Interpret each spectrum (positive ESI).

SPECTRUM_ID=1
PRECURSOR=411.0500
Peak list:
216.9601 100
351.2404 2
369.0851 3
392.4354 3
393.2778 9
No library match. Tentative formulas, best first: C18H17Cl2N2O5+ (43% of fragment height). RT = 1473 s

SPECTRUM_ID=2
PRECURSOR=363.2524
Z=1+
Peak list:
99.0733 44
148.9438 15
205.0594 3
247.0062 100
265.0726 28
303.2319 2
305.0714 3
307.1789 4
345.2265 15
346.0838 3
Ion formula C22H35O4+; adduct and structure open. This scan alone may not settle the call. Some main peaks are unassigned, so the spectrum may be mixed. RT = 1480 s

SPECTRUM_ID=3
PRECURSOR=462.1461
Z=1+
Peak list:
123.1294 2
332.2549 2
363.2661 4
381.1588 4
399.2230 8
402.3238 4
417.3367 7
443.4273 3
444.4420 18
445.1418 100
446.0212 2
Likely siloxane background ion. This scan alone may not settle the call. Estimated probability 0.93. RT = 1492 s

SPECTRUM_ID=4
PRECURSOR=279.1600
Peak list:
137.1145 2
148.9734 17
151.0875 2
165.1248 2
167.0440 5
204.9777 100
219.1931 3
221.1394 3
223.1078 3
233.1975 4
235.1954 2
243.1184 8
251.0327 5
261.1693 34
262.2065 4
Ion formula C16H23O4+; adduct and structure open. This scan alone may not settle the call. Some main peaks are unassigned, so the spectrum may be mixed. RT = 1497 s

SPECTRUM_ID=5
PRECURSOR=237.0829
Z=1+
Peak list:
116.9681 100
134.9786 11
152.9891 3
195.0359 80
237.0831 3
Probably not a sample metabolite as such: calcium adduct ion, CaC8H21O3S+. Estimated probability 0.93. RT = 1505 s

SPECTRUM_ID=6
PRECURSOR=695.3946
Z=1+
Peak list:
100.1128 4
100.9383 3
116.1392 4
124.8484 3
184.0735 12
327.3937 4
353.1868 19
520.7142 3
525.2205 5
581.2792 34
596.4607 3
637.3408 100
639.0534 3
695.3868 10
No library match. Tentative formulas, best first: C32H59N2O14+ (69% of fragment height). RT = 1514 s

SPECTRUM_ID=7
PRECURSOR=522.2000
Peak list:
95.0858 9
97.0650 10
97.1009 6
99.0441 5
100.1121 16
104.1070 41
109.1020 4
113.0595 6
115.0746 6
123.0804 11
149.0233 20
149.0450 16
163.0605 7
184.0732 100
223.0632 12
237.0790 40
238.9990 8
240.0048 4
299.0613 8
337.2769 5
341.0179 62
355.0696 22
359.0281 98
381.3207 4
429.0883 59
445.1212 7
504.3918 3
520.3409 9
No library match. Formula: undetermined. Fragments with one fitting formula: 104.1070 C5H14NO+, 100.1121 C6H14N+, 99.0441 C5H7O2+, 97.1009 C7H13+, 97.0650 C6H9O+, 95.0858 C7H11+. RT = 1517 s

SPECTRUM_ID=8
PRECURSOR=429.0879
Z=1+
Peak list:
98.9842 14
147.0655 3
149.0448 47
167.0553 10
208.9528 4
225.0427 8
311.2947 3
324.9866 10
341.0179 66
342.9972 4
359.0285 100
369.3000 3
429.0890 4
Likely siloxane background ion. Estimated probability 0.95. RT = 1523 s

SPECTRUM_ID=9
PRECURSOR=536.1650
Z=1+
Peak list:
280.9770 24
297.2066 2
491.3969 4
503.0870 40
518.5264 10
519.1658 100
Likely siloxane background ion. This scan alone may not settle the call. Estimated probability 0.93. RT = 1535 s

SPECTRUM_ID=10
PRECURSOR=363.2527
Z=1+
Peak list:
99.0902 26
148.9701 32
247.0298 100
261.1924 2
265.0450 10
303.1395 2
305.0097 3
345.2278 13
Ion formula C22H35O4+; adduct and structure open. This scan alone may not settle the call. Some main peaks are unassigned, so the spectrum may be mixed. RT = 1543 s

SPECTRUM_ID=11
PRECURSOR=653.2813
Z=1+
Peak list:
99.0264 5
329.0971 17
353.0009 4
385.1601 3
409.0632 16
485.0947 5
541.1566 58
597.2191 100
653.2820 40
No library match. Tentative formulas, best first: C29H49O14S+ (93% of fragment height). Neutral losses: C4H8 to 597.2191. RT = 1564 s

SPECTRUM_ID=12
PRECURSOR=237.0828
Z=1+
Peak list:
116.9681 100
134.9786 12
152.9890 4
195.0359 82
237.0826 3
Probably not a sample metabolite as such: calcium adduct ion, CaC8H21O3S+. Estimated probability 0.93. RT = 1575 s

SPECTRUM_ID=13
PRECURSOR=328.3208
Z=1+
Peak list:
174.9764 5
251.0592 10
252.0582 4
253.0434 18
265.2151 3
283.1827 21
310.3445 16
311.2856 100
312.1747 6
Tentative composition C20H42NO2+. Some main peaks are unassigned, so the spectrum may be mixed. RT = 1583 s

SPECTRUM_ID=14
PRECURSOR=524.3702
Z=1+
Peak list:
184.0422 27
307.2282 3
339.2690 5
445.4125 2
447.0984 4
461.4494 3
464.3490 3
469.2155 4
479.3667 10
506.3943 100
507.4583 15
Ion formula C26H55NO7P+; adduct and structure open. Some main peaks are unassigned, so the spectrum may be mixed. RT = 1585 s

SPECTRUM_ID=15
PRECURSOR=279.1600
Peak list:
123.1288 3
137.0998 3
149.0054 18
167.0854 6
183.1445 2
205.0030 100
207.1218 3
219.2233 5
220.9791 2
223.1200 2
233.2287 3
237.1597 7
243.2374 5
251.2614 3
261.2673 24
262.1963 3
Tentative composition C16H23O4+. This scan alone may not settle the call. Some main peaks are unassigned, so the spectrum may be mixed. RT = 1586 s

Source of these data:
Sample origin: Mus musculus
Instrument: LTQ Orbitrap Velos
Preparation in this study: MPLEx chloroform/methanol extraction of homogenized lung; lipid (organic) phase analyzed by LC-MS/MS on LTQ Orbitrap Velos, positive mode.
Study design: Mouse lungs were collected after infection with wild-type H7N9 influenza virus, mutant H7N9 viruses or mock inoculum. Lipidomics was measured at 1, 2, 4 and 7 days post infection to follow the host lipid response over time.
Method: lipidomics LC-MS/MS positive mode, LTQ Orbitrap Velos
Material: lung
Time: 1 days
Title: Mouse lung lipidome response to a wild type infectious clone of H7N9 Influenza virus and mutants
